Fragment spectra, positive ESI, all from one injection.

{"spectrum": "S1", "charge_state": "1+", "pepmass": 278.1865, "mz_array": [90.9771,132.0808,159.0916,160.0755,169.9326,183.9121,184.0756,201.1022,201.9228,203.9380,213.9226,231.9331,236.9386], "intensity_array": [38,60,658,29,39,91,33,999,48,25,511,113,104], "ann": ["","C9H10N+","C10H11N2+","","","","","C12H13N2O+","","","","",""]}
Interpretation: Likely formula C15H20N2O2 ([M+NH4]+, ion C15H24N3O2+). (p = 0.71). RT = 253 s

{"spectrum": "S2", "charge_state": "1+", "pepmass": 235.1079, "mz_array": [130.0652,146.0600,157.0761,158.0601,175.0867,217.0971], "intensity_array": [105,177,51,999,77,123], "ann": ["C9H8N+","C9H8NO+","C10H9N2+","C10H8NO+","C10H11N2O+","C12H13N2O2+"]}
Interpretation: Tentatively Bacilsubteramide A, CC(=O)NCCC1(O)C(=O)Nc2ccccc21 (C12H14N2O3, [M+H]+). (p = 0.68). RT = 133 s.
Ranked candidates for C12H14N2O3 [M+H]+: Bacilsubteramide A, CC(=O)NCCC1(O)C(=O)Nc2ccccc21 (0.68); something else (0.32)

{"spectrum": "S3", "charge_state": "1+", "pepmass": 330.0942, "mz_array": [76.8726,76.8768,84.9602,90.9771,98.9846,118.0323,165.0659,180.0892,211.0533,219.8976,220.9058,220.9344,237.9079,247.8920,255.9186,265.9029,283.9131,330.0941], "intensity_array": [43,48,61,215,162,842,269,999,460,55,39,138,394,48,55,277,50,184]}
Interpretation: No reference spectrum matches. Candidate ion formulas, none certain: C13H20N3O3S2+, score 0.10. RT = 244 s

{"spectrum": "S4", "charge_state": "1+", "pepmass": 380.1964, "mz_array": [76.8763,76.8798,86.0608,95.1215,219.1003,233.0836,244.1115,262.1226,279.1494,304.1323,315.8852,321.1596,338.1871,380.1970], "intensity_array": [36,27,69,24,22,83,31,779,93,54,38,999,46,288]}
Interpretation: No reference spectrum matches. Candidate ion formulas, none certain: C22H26N3O3+, score 0.86. If right, neutral C22H25N3O3, [M+H]+. Under C22H26N3O3+: main product ions: 338.1871 C20H24N3O2+, 321.1596 C20H21N2O2+, 304.1323 C20H18NO2+, 279.1494 C18H19N2O+, 262.1226 C18H16NO+, 86.0608 C4H8NO+. RT = 264 s

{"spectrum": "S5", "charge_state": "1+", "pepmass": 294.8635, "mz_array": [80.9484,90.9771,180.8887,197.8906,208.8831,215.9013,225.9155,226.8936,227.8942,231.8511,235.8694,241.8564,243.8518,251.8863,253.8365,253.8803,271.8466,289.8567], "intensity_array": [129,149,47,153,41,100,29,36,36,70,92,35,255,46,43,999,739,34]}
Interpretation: Reads as inorganic or metal-containing ion. (p = 0.80). RT = 21 s

{"spectrum": "S6", "charge_state": "1+", "pepmass": 455.2295, "mz_array": [76.8714,80.9481,112.0872,199.9471,239.0789,455.2287], "intensity_array": [41,23,690,21,999,409], "ann": ["","","C5H10N3+","","","C24H31N4O5+ (precursor)"]}
Interpretation: Tentative composition C24H31N4O5+. (p = 0.54). RT = 226 s

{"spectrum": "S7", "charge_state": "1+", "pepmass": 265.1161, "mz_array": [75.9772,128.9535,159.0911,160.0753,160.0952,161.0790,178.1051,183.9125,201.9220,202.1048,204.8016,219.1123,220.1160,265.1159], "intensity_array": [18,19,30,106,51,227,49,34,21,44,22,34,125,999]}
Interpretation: Composition C11H18N2NaO4+; not identified further. Another ion of the same compound would help confirm this. RT = 186 s

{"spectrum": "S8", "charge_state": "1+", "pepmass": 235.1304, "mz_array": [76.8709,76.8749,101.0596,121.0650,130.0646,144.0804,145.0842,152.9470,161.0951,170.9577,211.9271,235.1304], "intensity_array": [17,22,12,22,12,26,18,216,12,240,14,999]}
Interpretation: Composition C12H20NaO3+; not identified further. Another ion of the same compound would help confirm this. RT = 283 s

{"spectrum": "S9", "charge_state": "1+", "pepmass": 303.1701, "mz_array": [76.8709,76.8747,90.9771,91.0547,100.0397,168.1018,185.1284,220.9347,235.1304,237.9080,251.8850,303.1707], "intensity_array": [48,30,330,200,184,226,999,53,352,33,45,341], "ann": ["","","","C7H7+","C4H6NO2+","C9H14NO2+","C9H17N2O2+","","","","","C17H23N2O3+ (precursor)"]}
Interpretation: Likely formula C17H22N2O3 ([M+H]+, ion C17H23N2O3+). (p = 0.82). RT = 280 s.
Ranked candidates for C17H22N2O3 [M+H]+: O=C(Cc1ccccc1)NCCCCCN1C(=O)CCC1=O (in silico) (0.23); something else (0.77)

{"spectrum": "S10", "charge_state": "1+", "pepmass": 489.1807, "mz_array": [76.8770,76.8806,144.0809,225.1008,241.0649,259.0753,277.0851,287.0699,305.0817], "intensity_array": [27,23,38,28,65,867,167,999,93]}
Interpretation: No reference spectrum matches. Candidate ion formulas, none certain: C31H25N2O4+, score 0.43. RT = 261 s

{"spectrum": "S11", "charge_state": "1+", "pepmass": 264.1706, "mz_array": [132.0807,159.0915,160.0754,177.1020,201.1019,219.1124], "intensity_array": [27,999,757,405,303,926], "ann": ["","C10H11N2+","C10H10NO+","C10H13N2O+","C12H13N2O+","C12H15N2O2+"]}
Interpretation: Tentative composition C14H22N3O2+. (p = 0.58). RT = 200 s

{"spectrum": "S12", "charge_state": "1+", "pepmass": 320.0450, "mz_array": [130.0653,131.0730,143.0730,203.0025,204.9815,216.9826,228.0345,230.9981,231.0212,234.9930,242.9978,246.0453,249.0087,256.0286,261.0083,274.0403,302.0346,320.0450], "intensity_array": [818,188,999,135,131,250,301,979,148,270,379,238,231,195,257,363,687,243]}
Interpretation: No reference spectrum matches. Candidate ion formulas, none certain: C13H16Cl2NO4+, score 0.68. If right, neutral C13H15Cl2NO4, [M+H]+. Under C13H16Cl2NO4+: peaks explained: 302.0346 C13H14Cl2NO3+, 274.0403 C12H14Cl2NO2+, 261.0083 C11H11Cl2O3+, 256.0286 C12H12Cl2NO+, 249.0087 C10H11Cl2O3+, 246.0453 C11H14Cl2NO+, 242.9978 C11H9Cl2O2+, 234.9930 C9H9Cl2O3+, 230.9981 C10H9Cl2O2+, 228.0345 C11H12Cl2N+, 216.9826 C9H7Cl2O2+, 204.9815 C8H7Cl2O2+, 203.0025 C9H9Cl2O+, 130.0653 C9H8N+. Losses from the precursor: H2O to 302.0346, CH2O2 to 274.0403, CH2O2 + H2O to 256.0286, C2H2O3 to 246.0453. RT = 256 s

{"spectrum": "S13", "charge_state": "1+", "pepmass": 305.1109, "mz_array": [90.9771,112.0872,168.0631,197.8909,202.0473,208.8831,209.8841,215.9023,226.8934,227.8948,235.8700,235.9048,253.8804,263.8993,271.1048,276.8970,281.8727,305.1104], "intensity_array": [130,152,99,78,999,49,46,47,63,81,28,38,220,176,196,41,66,63], "ann": ["","","C6H11NNaO3+","","C9H9NNaO3+","","","","","","","","","","","","","C13H18N2NaO5+ (precursor)"]}
Interpretation: Tentative composition C13H18N2NaO5+. (p = 0.56). RT = 200 s

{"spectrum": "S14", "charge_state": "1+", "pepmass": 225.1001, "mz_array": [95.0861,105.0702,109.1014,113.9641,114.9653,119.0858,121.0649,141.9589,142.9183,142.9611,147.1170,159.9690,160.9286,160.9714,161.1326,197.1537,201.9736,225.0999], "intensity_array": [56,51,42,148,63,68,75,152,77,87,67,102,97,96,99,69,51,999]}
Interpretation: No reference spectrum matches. No formula scored well. By mass alone: 121.0649 C8H9O+, 119.0858 C9H11+, 109.1014 C8H13+, 105.0702 C8H9+, 95.0861 C7H11+. RT = 275 s

{"spectrum": "S15", "charge_state": "1+", "pepmass": 302.0349, "mz_array": [83.0860,100.1125,130.0652,131.0732,143.0730,144.0808,206.8873,216.9813,218.9975,224.8982,230.9978,234.9918,237.9081,246.0456,249.0080,255.9181,274.0513,278.8717], "intensity_array": [162,365,999,422,413,223,349,121,195,488,828,243,620,127,170,92,855,193], "ann": ["C6H11+","","C9H8N+","C9H9N+•","C10H9N+•","C10H10N+","","C9H7Cl2O2+","C9H9Cl2O2+","","C10H9Cl2O2+","C9H9Cl2O3+","","C11H14Cl2NO+","C10H11Cl2O3+","","",""]}
Interpretation: Tentative composition C13H14Cl2NO3+. (p = 0.68). RT = 256 s

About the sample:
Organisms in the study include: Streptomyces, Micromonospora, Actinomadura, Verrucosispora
Mass spectrometer: Q Exactive
Time: 7 days
Medium: medium A1
Strain: PTE-053
Material: bacterial culture crude extract
Method: Q Exactive, C18, positive mode
Extract: ethyl acetate
Data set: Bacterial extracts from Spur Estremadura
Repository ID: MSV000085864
